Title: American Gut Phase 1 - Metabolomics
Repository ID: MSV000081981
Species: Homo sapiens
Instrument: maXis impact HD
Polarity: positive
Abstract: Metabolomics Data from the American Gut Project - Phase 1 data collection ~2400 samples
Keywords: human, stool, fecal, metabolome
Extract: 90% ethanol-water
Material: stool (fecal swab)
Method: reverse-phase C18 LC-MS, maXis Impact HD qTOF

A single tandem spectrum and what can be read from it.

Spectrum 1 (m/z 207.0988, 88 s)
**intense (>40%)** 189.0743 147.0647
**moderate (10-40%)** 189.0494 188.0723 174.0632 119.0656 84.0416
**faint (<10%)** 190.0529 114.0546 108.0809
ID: Fragments with one fitting formula: 114.0546 C5H8NO2+.
